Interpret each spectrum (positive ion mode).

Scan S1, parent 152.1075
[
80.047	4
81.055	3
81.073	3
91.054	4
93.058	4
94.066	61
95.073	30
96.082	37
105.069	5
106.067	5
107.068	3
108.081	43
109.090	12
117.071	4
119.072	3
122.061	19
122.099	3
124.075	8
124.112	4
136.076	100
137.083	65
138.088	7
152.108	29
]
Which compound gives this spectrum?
C9H14NO+; most likely C9H13NO as [M+H]+. No structure assigned. Class: Pyridines and derivatives. Eluted at 4.4 min.
Peak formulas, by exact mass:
- 94.066 C6H8N+
- 96.082 C6H10N+
- 105.069 C8H9+
- 106.067 C7H8N+
- 108.081 C7H10N+
- 117.071 C9H9+
- 122.061 C7H8NO+
- 124.075 C7H10NO+
- 136.076 C8H10NO+
- 152.108 C9H14NO+ (precursor)

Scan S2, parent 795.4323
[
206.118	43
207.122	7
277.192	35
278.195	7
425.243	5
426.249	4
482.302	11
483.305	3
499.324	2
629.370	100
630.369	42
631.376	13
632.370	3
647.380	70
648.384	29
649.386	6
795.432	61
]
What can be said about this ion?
Tentatively O=C(CCc1ccc(O)cc1)NCCCN(CCCCN(CCCNC(=O)CCc1ccc(O)cc1)C(=O)CCc1ccc(O)cc1)C(=O)CCc1ccc(O)cc1 (C46H58N4O8, [M+H]+). Eluted at 4.5 min.
Peak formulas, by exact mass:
- 206.118 C12H16NO2+
- 277.192 C16H25N2O2+
- 482.302 C28H40N3O4+
- 630.369 C41H48N3O3+
- 795.432 C46H59N4O8+ (precursor)
Chance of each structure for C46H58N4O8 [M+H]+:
- O=C(CCc1ccc(O)cc1)NCCCN(CCCCN(CCCNC(=O)CCc1ccc(O)cc1)C(=O)CCc1ccc(O)cc1)C(=O)CCc1ccc(O)cc1 0.54
- something else 0.46

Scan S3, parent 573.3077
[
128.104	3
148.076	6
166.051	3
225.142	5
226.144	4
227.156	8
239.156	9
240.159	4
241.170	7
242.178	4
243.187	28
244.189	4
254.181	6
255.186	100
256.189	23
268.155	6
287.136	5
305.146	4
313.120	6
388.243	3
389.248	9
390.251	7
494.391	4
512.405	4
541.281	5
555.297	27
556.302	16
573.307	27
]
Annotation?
Neutral losses: H2O to 555.297. Formula candidates: C33H41N4O5+ (97% of fragment height). Eluted at 4.5 min.

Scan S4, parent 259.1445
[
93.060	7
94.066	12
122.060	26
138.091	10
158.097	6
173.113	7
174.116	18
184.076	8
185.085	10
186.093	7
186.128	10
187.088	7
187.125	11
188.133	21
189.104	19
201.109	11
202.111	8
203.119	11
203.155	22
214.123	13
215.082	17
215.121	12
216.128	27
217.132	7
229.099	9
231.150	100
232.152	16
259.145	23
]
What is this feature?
Ion formula probably C15H19N2O2+. Eluted at 4.6 min.
Peak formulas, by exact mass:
- 94.066 C6H8N+
- 122.060 C7H8NO+
- 138.091 C8H12NO+
- 158.097 C11H12N+
- 184.076 C12H10NO+
- 186.093 C12H12NO+
- 186.128 C13H16N+
- 187.088 C11H11N2O+
- 187.125 C12H15N2+
- 189.104 C11H13N2O+
- 203.119 C12H15N2O+
- 203.155 C13H19N2+
- 214.123 C14H16NO+
- 215.082 C12H11N2O2+
- 229.099 C13H13N2O2+
- 231.150 C14H19N2O+
- 259.145 C15H19N2O2+ (precursor)

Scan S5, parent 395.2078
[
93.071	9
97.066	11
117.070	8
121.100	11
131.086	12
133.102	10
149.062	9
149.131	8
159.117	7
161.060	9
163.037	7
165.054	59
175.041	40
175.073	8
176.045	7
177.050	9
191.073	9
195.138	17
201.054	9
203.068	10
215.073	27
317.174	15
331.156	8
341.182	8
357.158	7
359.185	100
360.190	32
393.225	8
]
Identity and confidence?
C21H31O7+; most likely C21H30O7 as [M+H]+. No structure assigned. Eluted at 4.9 min.
Peak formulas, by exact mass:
- 93.071 C7H9+
- 97.066 C6H9O+
- 117.070 C9H9+
- 121.100 C9H13+
- 131.086 C10H11+
- 133.102 C10H13+
- 149.062 C9H9O2+
- 159.117 C12H15+
- 161.060 C10H9O2+
- 165.054 C9H9O3+
- 175.041 C10H7O3+
- 191.073 C11H11O3+
- 195.138 C12H19O2+
- 201.054 C12H9O3+
- 215.073 C13H11O3+
- 317.174 C19H25O4+
- 331.156 C19H23O5+
- 359.185 C21H27O5+

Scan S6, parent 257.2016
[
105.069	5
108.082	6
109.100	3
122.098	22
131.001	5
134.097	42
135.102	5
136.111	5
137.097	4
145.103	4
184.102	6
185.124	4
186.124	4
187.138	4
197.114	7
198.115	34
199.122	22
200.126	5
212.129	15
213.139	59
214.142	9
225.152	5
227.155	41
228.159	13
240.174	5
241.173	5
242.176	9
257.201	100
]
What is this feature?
[M+H]+ of C17H24N2; a weak lead is CCC1=C(C)C(=Cc2[nH]c(C)c(CC)c2C)N=C1C or something close to it. Eluted at 5.1 min.
Peak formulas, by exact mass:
- 105.069 C8H9+
- 108.082 C7H10N+
- 109.100 C8H13+
- 122.098 C8H12N+
- 134.097 C9H12N+
- 136.111 C9H14N+
- 145.103 C11H13+
- 199.122 C13H15N2+
- 213.139 C14H17N2+
- 227.155 C15H19N2+
- 240.174 C17H22N+
- 241.173 C16H21N2+
- 257.201 C17H25N2+ (precursor)
Chance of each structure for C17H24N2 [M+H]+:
- CCC1=C(C)C(=Cc2[nH]c(C)c(CC)c2C)N=C1C 0.31
- CCC1=C(C)C(C)=NC1=Cc1[nH]c(C)c(CC)c1C 0.14
- CCC1=C(CC)C(=Cc2[nH]cc(CC)c2CC)N=C1 0.06
- CCC1=C(C)C(C)=NC1=Cc1[nH]c(C)c(C)c1CC 0.04
- something else 0.45

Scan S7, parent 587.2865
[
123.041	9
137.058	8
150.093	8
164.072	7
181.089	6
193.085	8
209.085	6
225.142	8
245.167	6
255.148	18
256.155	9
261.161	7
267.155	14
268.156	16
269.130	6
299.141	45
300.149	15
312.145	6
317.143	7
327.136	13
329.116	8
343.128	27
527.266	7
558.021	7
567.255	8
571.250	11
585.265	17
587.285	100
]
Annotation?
C33H39N4O6+; most likely C33H38N4O6 as [M+H]+. No structure assigned. A better scan would help confirm this. Eluted at 5.1 min.
Peak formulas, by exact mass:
- 150.093 C9H12NO+
- 164.072 C9H10NO2+
- 245.167 C15H21N2O+
- 256.155 C13H22NO4+
- 261.161 C15H21N2O2+
- 267.155 C10H23N2O6+
- 268.156 C14H22NO4+
- 269.130 C16H17N2O2+
- 299.141 C17H19N2O3+
- 300.149 C20H18N3+
- 312.145 C15H22NO6+
- 327.136 C18H19N2O4+
- 343.128 C18H19N2O5+
- 527.266 C31H35N4O4+
- 587.285 C33H39N4O6+ (precursor)
Chance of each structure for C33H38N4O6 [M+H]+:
- CC=C1C(=Cc2[nH]c(C=c3[nH]c(=CC4=NC(=O)C(CC)=C4C)c(C)c3CCC(=O)O)c(CCC(=O)O)c2C)N=C(O)C1C 0.14
- something else 0.86

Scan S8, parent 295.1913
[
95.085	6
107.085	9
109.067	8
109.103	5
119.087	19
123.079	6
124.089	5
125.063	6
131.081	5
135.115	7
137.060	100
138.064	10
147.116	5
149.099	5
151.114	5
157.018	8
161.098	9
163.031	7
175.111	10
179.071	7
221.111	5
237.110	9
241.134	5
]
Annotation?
C17H27O4+; most likely C17H26O4 as [M+H]+. No structure assigned. Eluted at 5.2 min.
Peak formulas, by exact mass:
- 95.085 C7H11+
- 107.085 C8H11+
- 109.103 C8H13+
- 119.087 C9H11+
- 137.060 C8H9O2+
- 147.116 C11H15+
- 161.098 C11H13O+
- 175.111 C12H15O+
- 179.071 C10H11O3+

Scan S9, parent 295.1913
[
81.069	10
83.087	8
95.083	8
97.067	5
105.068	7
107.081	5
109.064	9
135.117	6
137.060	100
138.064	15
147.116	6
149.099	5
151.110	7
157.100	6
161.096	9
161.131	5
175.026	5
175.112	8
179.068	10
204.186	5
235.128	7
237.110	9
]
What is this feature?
C17H27O4+; most likely C17H26O4 as [M+H]+. No structure assigned. A better scan would help confirm this. Eluted at 5.9 min.
Peak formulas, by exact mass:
- 81.069 C6H9+
- 83.087 C6H11+
- 135.117 C10H15+
- 137.060 C8H9O2+
- 161.096 C11H13O+
- 175.112 C12H15O+

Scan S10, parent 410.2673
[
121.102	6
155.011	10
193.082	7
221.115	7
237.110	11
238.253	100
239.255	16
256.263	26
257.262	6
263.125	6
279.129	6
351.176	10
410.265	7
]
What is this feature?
Probably LPE O-14:1, C19H40NO6P, as [M+H]+. A better scan would help confirm this. Eluted at 6.0 min.
Peak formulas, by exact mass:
- 121.102 C9H13+
- 155.011 C3H8O5P+
- 238.253 C16H32N+
- 256.263 C16H34NO+
- 410.265 C19H41NO6P+ (precursor)

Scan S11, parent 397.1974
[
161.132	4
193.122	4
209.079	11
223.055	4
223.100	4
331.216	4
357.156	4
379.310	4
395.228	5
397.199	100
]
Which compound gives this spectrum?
Ion formula probably C22H30NaO5+. A better scan would help confirm this. Eluted at 6.3 min.
Peak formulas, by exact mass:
- 209.079 C9H14NaO4+
- 223.100 C12H15O4+
- 397.199 C22H30NaO5+ (precursor)

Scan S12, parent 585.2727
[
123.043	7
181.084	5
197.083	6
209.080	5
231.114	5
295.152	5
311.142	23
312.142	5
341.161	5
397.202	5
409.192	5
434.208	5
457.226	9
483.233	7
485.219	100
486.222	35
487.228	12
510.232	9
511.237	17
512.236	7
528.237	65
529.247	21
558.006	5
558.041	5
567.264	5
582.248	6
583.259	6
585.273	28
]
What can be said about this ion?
Formula candidates: C33H37N4O6+ (100% of fragment height). Eluted at 6.3 min.

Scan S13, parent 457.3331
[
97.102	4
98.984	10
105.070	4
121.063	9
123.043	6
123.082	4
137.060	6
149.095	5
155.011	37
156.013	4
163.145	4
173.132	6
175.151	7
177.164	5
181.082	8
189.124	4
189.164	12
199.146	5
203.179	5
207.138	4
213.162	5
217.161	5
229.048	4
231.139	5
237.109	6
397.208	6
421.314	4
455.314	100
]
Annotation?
Composition C29H45O4+; not identified further. A better scan would help confirm this. Eluted at 6.5 min.

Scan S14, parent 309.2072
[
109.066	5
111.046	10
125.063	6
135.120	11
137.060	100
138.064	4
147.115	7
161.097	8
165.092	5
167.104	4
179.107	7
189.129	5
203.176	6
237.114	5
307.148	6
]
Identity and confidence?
C18H29O4+; most likely C18H28O4 as [M+H]+. No structure assigned. Eluted at 6.9 min.
Peak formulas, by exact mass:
- 109.066 C7H9O+
- 111.046 C6H7O2+
- 137.060 C8H9O2+
- 161.097 C11H13O+
- 165.092 C10H13O2+
- 179.107 C11H15O2+
- 189.129 C13H17O+
- 237.114 C13H17O4+

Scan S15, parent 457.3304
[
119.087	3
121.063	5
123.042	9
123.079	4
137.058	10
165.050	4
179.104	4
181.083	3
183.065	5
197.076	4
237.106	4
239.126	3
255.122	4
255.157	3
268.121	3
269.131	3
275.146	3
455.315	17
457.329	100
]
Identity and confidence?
Ion formula probably C27H46NaO4+. A better scan would help confirm this. Eluted at 6.9 min.
Peak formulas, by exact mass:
- 119.087 C9H11+
- 121.063 C6H10NaO+
- 137.058 C6H10NaO2+
- 179.104 C9H16NaO2+
- 181.083 C8H14NaO3+
- 239.126 C11H20NaO4+
- 255.157 C12H24NaO4+
- 457.329 C27H46NaO4+ (precursor)

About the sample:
Sample origin: Ceratotherium simum simum
Instrument: maXis
Study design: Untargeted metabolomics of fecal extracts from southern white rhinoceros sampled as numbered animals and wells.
Method: C18 RP-UHPLC, positive mode, Bruker maXis Impact
Material: feces
Extract: methanol
Study: SD Zoo - TheWilds - Maxis
